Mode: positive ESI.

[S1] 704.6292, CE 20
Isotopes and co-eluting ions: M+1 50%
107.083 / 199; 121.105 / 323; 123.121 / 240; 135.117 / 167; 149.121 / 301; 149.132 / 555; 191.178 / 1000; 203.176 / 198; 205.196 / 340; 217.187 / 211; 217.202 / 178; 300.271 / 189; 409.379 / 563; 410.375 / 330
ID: The ion is C48H82NO2+. A better scan would help confirm this. (p = 0.93). Observed at 8.4 min.
Assigned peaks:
- 410.375 C29H48N+
- 409.379 C30H49+
- 300.271 C21H34N+
- 205.196 C15H25+
- 191.178 C14H23+
- 149.132 C11H17+
- 135.117 C10H15+

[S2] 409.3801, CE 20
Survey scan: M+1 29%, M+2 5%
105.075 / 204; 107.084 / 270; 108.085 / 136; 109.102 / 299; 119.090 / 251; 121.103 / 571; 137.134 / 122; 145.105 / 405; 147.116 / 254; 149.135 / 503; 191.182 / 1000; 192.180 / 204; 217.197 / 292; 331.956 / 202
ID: Ion formula probably C30H49+. Some main peaks are unassigned, so the spectrum may be mixed. Observed at 8.4 min.

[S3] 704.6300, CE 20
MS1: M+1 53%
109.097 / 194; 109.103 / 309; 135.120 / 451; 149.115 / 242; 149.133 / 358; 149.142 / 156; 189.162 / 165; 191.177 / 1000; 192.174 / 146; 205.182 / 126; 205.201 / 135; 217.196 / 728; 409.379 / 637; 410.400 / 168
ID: Ion formula probably C48H82NO2+. (p = 0.70). Observed at 8.4 min.
Assigned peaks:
- 410.400 C26H52NO2+
- 409.379 C30H49+
- 217.196 C16H25+
- 192.174 C13H22N+
- 191.177 C14H23+
- 189.162 C14H21+
- 149.133 C11H17+
- 109.103 C8H13+

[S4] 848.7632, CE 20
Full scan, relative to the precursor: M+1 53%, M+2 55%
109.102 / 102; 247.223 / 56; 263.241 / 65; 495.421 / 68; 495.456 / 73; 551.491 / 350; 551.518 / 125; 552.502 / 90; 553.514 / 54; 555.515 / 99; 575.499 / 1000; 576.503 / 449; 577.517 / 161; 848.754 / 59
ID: The ion is C53H102NO6+. Class: Glycerolipids. A better scan would help confirm this. (p = 0.96). Observed at 8.5 min.
Assigned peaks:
- 577.517 C37H69O4+
- 575.499 C37H67O4+
- 553.514 C35H69O4+
- 552.502 C34H66NO4+
- 109.102 C8H13+

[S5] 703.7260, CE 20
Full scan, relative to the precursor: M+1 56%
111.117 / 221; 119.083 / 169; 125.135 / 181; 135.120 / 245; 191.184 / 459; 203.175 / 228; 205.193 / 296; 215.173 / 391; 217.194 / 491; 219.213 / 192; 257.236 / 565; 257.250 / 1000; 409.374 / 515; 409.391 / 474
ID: Small ions: 111.117 C8H15+. Observed at 8.6 min.

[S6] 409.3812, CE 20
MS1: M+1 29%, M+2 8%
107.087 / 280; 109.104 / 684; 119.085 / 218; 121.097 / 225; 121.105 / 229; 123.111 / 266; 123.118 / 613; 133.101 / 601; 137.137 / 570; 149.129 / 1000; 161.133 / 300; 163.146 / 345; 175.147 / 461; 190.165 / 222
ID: Ion formula probably C30H49+. Some main peaks are unassigned, so the spectrum may be mixed. Observed at 8.6 min.

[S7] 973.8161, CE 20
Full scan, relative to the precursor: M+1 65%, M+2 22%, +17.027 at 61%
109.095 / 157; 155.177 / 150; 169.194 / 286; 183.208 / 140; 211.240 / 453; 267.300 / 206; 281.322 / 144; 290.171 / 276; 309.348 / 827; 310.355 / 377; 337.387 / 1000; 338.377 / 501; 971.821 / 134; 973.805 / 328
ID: Small ions: 169.194 C12H25+. Observed at 8.5 min.

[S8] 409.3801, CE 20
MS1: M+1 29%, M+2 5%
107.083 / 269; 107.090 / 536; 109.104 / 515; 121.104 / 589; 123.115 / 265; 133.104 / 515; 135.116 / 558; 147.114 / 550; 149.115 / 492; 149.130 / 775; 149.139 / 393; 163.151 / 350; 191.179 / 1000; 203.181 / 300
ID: Ion formula probably C30H49+. Some main peaks are unassigned, so the spectrum may be mixed. Observed at 8.4 min.

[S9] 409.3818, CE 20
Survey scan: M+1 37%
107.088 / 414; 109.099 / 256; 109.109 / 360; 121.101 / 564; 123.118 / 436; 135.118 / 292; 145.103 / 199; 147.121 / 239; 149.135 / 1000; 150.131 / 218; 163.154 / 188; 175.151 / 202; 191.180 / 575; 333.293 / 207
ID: Ion formula probably C30H49+. Some main peaks are unassigned, so the spectrum may be mixed. Observed at 8.4 min.

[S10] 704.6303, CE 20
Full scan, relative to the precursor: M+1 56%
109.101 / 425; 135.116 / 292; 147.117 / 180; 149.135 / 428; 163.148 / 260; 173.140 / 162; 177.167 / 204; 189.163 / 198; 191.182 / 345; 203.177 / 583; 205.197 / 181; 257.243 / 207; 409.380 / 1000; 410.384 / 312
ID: Ion C48H82NO2+, likely [M+NH4]+ of C48H78O2; structure open. A better scan would help confirm this. (p = 0.86). Observed at 8.6 min.
Assigned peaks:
- 409.380 C30H49+
- 205.197 C15H25+
- 191.182 C14H23+
- 189.163 C14H21+
- 163.148 C12H19+
- 147.117 C11H15+
- 135.116 C10H15+
- 109.101 C8H13+
Structure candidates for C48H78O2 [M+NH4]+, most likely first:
- CCC=CCC=CCC=CCCCCCCCC(=O)OC1CCC2(C)C3=C(CCC2C1(C)C)C1(C)CCC(C(C)CCC=C(C)C)C1(C)CC3, p=0.13
- CCC=CCC=CCC=CCCCCCCCC(=O)OC1CCC23CC24CCC2(C)C(C(C)CCC=C(C)C)CCC2(C)C4CCC3C1(C)C, p=0.08
- CCC=CCC=CCC=CCCCCCCCC(=O)OC1CCC2(C)C(CCC3(C)C2CC=C2C4C(C)C(C)CCC4(C)CCC23C)C1(C)C, p=0.04
- something else, p=0.75

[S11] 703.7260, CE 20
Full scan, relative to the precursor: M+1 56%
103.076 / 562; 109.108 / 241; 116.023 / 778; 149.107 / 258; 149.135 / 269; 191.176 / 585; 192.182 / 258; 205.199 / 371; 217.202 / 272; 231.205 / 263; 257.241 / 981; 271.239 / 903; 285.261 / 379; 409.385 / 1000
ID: Unknown. Observed at 8.6 min.

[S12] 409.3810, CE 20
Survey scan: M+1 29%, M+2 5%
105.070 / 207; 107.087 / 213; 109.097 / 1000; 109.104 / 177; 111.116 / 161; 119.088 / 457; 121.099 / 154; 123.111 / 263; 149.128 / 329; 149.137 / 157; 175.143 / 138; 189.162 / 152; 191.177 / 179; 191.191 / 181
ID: Ion formula probably C30H49+. Some main peaks are unassigned, so the spectrum may be mixed. Observed at 8.4 min.

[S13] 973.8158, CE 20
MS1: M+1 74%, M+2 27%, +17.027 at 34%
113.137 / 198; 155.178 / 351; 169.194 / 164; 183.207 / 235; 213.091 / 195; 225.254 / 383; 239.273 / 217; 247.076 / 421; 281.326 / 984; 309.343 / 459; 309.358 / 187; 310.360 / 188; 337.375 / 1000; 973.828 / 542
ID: Small ions: 169.194 C12H25+, 155.178 C11H23+. Observed at 8.5 min.

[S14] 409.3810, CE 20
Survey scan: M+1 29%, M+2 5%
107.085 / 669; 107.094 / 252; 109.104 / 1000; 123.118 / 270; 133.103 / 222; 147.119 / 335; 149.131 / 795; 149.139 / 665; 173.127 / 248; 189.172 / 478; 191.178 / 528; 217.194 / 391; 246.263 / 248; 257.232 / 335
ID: Ion formula probably C30H49+. Some main peaks are unassigned, so the spectrum may be mixed. Observed at 8.4 min.

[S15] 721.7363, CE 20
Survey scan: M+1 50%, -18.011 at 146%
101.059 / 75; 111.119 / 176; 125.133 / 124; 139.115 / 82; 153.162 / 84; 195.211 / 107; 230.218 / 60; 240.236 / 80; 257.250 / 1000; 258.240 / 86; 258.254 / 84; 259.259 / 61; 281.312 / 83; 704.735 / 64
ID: Formula candidates: C48H97O3+ 0.55. If right, neutral C48H96O3, [M+H]+. If C48H97O3+: main product ions: 257.250 C16H33O2+, 195.211 C14H27+, 153.162 C11H21+, 125.133 C9H17+, 101.059 C5H9O2+. Observed at 8.6 min.

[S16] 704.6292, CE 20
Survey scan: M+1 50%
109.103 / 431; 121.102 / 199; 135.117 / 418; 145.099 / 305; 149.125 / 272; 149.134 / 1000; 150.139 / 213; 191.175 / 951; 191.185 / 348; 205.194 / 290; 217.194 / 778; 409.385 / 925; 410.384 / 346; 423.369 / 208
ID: Ion C48H82NO2+, likely [M+NH4]+ of C48H78O2; structure open. Class: Prenol lipids. (p = 0.89). Observed at 8.4 min.
Assigned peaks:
- 409.385 C30H49+
- 217.194 C16H25+
- 205.194 C15H25+
- 149.134 C11H17+
- 145.099 C11H13+
- 135.117 C10H15+
- 121.102 C9H13+
Structure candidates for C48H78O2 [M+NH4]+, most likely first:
- C=C(C)C1CCC2(C)CCC3(C)C(CCC4C5(C)CCC(OC(=O)CCCCCCCC=CCC=CCC=CCC)C(C)(C)C5CCC43C)C12, p=0.05
- CCCCCC=CCC=CCC=CCCCCC(=O)OC1CCC2(C)C3=C(CCC2C1(C)C)C1(C)CCC(C(C)CCC=C(C)C)C1(C)CC3, p=0.04
- CCC=CCC=CCC=CCCCCCCCC(=O)OC1CCC2(C)C(CCC3(C)C2CC=C2C4C(C)C(C)CCC4(C)CCC23C)C1(C)C, p=0.04
- something else, p=0.87

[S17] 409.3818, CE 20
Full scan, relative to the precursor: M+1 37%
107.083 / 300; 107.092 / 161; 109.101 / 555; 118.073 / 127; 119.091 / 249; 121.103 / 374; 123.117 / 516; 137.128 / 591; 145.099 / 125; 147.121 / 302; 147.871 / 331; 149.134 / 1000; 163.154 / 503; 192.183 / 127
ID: Ion formula probably C30H49+. Some main peaks are unassigned, so the spectrum may be mixed. Observed at 8.4 min.

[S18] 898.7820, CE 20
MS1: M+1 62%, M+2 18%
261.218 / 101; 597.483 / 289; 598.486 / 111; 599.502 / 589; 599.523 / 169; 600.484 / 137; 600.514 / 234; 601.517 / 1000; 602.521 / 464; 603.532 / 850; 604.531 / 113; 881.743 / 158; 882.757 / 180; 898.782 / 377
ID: Ion formula probably C57H104NO6+. Class: Glycerolipids. (p = 0.88). Observed at 8.3 min.
Assigned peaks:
- 898.782 precursor
- 882.757 C56H100NO6+ (loss of CH4)
- 604.531 C38H70NO4+
- 603.532 C39H71O4+
- 601.517 C39H69O4+
- 600.514 C35H70NO6+
- 599.523 C36H71O6+
- 599.502 C39H67O4+
- 597.483 C39H65O4+

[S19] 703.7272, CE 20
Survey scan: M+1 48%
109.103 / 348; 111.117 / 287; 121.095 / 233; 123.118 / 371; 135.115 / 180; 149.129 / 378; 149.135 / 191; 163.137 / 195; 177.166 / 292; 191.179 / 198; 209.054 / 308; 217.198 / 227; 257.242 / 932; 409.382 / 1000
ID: Small ions: 123.118 C9H15+, 111.117 C8H15+, 109.103 C8H13+. Observed at 8.6 min.

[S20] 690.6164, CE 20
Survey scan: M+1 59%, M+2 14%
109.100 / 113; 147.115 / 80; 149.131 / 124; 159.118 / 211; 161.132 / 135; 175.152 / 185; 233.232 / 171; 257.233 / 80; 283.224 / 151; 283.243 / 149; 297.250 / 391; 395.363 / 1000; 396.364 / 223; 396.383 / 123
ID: Ion formula probably C47H80NO2+. Some main peaks are unassigned, so the spectrum may be mixed. Observed at 8.6 min.

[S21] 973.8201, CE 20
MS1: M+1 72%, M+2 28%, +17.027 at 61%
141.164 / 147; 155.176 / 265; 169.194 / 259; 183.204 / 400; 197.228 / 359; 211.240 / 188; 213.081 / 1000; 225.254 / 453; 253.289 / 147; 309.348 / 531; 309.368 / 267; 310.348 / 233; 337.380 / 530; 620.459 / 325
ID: Small ions: 169.194 C12H25+, 141.164 C10H21+. Observed at 8.5 min.

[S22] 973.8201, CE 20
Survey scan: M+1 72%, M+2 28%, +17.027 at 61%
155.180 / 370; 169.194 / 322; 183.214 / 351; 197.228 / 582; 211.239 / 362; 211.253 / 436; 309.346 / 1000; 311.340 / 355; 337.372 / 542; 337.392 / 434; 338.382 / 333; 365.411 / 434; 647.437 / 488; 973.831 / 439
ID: Small ions: 169.194 C12H25+, 155.180 C11H23+. Observed at 8.5 min.

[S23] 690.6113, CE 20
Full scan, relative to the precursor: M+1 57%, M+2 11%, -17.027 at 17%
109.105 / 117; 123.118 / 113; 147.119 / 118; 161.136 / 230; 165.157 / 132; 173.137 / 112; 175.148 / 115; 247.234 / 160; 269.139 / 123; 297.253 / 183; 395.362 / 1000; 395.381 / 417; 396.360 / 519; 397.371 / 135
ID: Ion formula probably C47H80NO2+. Some main peaks are unassigned, so the spectrum may be mixed. Observed at 8.6 min.

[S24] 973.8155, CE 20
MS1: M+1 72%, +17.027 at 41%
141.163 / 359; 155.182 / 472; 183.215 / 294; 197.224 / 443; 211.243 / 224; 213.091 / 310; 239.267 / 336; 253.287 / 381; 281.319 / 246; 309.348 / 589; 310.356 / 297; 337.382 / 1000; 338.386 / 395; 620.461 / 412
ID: Small ions: 141.163 C10H21+. Observed at 8.5 min.

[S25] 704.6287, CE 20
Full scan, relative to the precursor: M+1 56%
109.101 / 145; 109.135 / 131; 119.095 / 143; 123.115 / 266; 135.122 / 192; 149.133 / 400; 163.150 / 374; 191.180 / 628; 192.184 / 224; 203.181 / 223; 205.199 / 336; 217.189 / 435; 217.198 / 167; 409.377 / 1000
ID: The ion is C48H82NO2+. A better scan would help confirm this. Some main peaks are unassigned, so the spectrum may be mixed. Observed at 8.4 min.

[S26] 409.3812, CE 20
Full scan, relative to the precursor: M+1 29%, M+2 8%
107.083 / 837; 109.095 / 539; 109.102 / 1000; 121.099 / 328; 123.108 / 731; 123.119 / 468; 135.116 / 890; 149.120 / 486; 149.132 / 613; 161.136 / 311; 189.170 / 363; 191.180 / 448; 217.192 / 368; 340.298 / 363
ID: Ion formula probably C30H49+. Some main peaks are unassigned, so the spectrum may be mixed. Observed at 8.6 min.

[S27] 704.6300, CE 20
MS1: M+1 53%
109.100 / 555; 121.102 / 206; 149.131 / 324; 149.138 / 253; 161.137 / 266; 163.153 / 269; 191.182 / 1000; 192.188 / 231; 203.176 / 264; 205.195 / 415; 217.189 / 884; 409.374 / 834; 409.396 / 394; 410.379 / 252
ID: Ion formula probably C48H82NO2+. Some main peaks are unassigned, so the spectrum may be mixed. Observed at 8.4 min.

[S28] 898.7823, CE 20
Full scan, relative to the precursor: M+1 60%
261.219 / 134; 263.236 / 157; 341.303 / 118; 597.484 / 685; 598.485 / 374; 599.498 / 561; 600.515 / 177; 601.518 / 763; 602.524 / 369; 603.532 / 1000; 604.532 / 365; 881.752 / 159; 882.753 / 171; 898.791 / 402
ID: Ion formula probably C57H104NO6+. Class: Glycerolipids. (p = 0.88). Observed at 8.4 min.
Assigned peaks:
- 898.791 precursor
- 882.753 C56H100NO6+ (loss of CH4)
- 881.752 C57H101O6+ (loss of NH3)
- 604.532 C38H70NO4+
- 603.532 C39H71O4+
- 601.518 C39H69O4+
- 600.515 C35H70NO6+
- 599.498 C39H67O4+
- 598.485 C38H64NO4+
- 597.484 C39H65O4+
- 341.303 C21H41O3+
- 263.236 C18H31O+
- 261.219 C18H29O+

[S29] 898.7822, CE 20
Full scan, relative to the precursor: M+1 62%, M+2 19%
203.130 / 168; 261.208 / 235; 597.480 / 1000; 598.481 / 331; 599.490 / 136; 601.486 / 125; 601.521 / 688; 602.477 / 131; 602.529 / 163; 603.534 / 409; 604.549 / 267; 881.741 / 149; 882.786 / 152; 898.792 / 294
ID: Ion formula probably C57H104NO6+. Class: Glycerolipids. (p = 0.87). Observed at 8.4 min.
Assigned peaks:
- 898.792 precursor
- 604.549 C35H74NO6+
- 603.534 C39H71O4+
- 602.477 C37H64NO5+
- 601.521 C39H69O4+
- 601.486 C38H65O5+
- 261.208 C14H29O4+

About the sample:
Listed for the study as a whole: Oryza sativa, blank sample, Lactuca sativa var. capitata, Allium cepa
Acquired on: Waters Xevo G2 Q-Tof
Sample metadata: tissue: calyx; organism: Fragaria x ananassa
Dataset: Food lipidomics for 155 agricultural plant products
